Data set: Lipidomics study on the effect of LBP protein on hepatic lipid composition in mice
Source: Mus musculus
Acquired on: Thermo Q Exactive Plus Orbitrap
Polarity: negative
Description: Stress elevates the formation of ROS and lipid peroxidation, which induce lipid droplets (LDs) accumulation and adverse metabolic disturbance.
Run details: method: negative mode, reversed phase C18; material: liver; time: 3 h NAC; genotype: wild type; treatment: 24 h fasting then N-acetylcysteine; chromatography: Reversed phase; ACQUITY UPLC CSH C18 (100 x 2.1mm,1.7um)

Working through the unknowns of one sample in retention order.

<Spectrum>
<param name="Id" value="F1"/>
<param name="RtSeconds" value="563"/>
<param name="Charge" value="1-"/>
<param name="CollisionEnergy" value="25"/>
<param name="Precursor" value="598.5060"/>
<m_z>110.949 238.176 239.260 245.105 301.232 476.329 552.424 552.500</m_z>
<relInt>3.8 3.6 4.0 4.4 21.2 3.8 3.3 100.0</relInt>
<assignment>"" "" "" "" "" "" "" "C34H66NO4-"</assignment>
</Spectrum>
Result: Tentative composition C35H68NO6-.

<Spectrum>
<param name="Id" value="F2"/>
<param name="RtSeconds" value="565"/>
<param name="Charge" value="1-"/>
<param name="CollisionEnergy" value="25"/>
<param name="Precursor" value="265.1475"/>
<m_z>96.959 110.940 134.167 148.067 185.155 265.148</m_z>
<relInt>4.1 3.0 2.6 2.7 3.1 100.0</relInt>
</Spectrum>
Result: Tentative composition C12H25O4S-. A better scan would help confirm this.

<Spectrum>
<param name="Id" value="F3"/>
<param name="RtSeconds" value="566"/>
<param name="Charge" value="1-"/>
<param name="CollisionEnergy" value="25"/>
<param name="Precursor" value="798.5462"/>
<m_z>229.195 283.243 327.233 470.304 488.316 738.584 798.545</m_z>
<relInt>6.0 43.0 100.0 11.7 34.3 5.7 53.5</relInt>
<assignment>"" "C21H31-" "C22H31O2-" "C25H45NO5P-" "" "" "C47H77NO7P- (precursor)"</assignment>
</Spectrum>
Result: Tentatively the lipid PE O-42:9 (C47H78NO7P, [M-H]-).

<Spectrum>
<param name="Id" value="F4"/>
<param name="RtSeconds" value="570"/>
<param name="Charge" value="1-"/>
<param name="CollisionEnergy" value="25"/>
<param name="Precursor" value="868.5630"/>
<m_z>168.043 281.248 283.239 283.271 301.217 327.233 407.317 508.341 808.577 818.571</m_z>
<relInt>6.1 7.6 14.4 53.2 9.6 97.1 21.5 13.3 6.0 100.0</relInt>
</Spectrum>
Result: Tentative composition C48H84ClNO8P-.

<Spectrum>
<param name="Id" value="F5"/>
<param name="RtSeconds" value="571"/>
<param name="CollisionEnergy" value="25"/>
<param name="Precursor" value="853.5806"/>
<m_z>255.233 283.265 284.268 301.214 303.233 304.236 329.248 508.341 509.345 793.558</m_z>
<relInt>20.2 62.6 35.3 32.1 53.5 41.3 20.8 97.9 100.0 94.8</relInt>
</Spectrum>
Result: Tentative composition C47H83NO10P-. What was isolated is the M+1 isotope of that ion.

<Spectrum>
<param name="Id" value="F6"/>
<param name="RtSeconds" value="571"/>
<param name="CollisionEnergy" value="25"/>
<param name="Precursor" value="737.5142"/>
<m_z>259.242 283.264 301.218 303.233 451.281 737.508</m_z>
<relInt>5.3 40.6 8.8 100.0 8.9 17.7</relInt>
<assignment>"" "C18H35O2-" "C20H29O2-" "C20H31O2-" "C22H44O7P-" "C42H74O8P- (precursor)"</assignment>
</Spectrum>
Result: Ion C42H74O8P-, likely [M-H]- of C42H75O8P; structure open. Likely class: Glycerophospholipids.
Possible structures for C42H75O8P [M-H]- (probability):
- CCCCCC=CCC=CCC=CCC=CCCCC(=O)OC(COC(=O)CCCCCCCCCCCCCCCCC)COP(=O)(O)OC (in silico), p=12%
- CCCC=CCC=CCCCCCCCC(=O)OCC(COP(=O)(O)OC)OC(=O)CCCCCCCCCCCC=CCC=CCCCCC, p=7%
- CCC=CCC=CCC=CCCCCCCCC(=O)OC(COC(=O)CCCCCCCCCC=CCCCCCCCC)COP(=O)(O)OC, p=4%
- other, p=77%

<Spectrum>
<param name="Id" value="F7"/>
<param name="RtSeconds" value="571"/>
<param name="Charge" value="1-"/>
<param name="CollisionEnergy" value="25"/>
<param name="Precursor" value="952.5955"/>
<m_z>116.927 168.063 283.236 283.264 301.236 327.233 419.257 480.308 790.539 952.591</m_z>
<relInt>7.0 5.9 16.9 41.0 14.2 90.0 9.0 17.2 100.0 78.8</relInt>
<assignment>"" "" "" "C18H35O2-" "" "C22H31O2-" "C21H40O6P-" "C23H47NO7P-" "C45H77NO8P-" "C51H87NO13P- (precursor)"</assignment>
</Spectrum>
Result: Tentative composition C51H87NO13P-.
Possible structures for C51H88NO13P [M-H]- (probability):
- CCC=CCC=CCC=CCC=CCC=CCC=CCCC(=O)OC(COC(=O)CCCCCCCCCCCCCCCCC)COP(=O)(O)OCCNCC1(O)OCC(O)C(O)C1O, p=50%
- other, p=50%

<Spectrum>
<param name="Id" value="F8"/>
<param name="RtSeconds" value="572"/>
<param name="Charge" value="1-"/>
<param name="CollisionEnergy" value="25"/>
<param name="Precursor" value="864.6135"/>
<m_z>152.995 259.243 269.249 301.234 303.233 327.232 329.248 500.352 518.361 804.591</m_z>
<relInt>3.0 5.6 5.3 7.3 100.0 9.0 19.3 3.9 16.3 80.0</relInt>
<assignment>"" "C19H31-" "C17H33O2-" "" "C20H31O2-" "C22H31O2-" "C22H33O2-" "" "C27H53NO6P-" "C47H83NO7P-"</assignment>
</Spectrum>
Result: Tentatively the lipid PC O-40:6 (C48H86NO7P, [M+HCOO]-).

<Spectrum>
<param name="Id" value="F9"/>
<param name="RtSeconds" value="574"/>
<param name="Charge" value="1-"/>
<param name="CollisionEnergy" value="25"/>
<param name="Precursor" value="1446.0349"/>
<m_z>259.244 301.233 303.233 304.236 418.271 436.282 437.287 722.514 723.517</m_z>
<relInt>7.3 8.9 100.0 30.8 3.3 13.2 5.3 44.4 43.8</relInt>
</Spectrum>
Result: The ion is C82H147N2O14P2-. Another ion of the same compound would help confirm this.

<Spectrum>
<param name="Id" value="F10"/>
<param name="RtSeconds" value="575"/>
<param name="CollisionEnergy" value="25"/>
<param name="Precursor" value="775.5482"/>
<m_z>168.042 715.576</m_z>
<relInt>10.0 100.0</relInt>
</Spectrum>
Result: The ion is C45H77NO7P-. What was isolated is the M+1 isotope of that ion. The spectrum may be mixed.

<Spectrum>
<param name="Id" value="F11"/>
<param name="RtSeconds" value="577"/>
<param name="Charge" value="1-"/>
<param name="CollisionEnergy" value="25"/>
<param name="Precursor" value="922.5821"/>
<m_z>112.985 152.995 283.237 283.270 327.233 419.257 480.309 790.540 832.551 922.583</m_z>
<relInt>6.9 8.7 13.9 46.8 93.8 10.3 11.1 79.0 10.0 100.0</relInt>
<assignment>"" "C3H6O5P-" "" "" "C22H31O2-" "C21H40O6P-" "C23H47NO7P-" "C45H77NO8P-" "C47H79NO9P-" "C50H85NO12P- (precursor)"</assignment>
</Spectrum>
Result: Tentatively the lipid PS 42:6 (C48H82NO10P, [M+CH3COO]-).

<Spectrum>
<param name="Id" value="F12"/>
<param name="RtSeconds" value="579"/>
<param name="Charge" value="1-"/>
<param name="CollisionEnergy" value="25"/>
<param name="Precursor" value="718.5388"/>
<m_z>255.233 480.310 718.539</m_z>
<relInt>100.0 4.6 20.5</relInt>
<assignment>"C16H31O2-" "C23H47NO7P-" "C39H77NO8P- (precursor)"</assignment>
</Spectrum>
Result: Likely the lipid PE 34:0 (C39H78NO8P, [M-H]-).

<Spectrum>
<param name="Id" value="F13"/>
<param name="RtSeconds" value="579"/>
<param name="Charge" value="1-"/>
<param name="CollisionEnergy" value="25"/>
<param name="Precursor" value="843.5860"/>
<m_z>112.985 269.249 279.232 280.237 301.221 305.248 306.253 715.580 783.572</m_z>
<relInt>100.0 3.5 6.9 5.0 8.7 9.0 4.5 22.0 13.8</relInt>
<assignment>"C2H2NaO4-" "" "C18H31O2-" "" "" "C20H33O2-" "" "" ""</assignment>
</Spectrum>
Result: Tentative composition C43H85N2NaO10P-. Another ion of the same compound would help confirm this.

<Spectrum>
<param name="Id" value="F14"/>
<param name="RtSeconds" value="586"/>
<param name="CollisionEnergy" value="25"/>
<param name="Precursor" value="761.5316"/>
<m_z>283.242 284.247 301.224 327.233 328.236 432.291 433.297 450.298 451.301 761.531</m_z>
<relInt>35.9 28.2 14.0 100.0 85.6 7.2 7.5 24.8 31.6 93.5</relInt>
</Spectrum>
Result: The ion is C44H75NO7P-. What was isolated is the M+1 isotope of that ion.

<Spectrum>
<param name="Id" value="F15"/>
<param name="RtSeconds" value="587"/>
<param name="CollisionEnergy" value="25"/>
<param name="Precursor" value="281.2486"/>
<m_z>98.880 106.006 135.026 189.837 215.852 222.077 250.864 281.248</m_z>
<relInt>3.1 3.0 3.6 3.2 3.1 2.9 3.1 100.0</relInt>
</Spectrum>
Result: Tentative composition C18H33O2-. May be an in-source fragment.
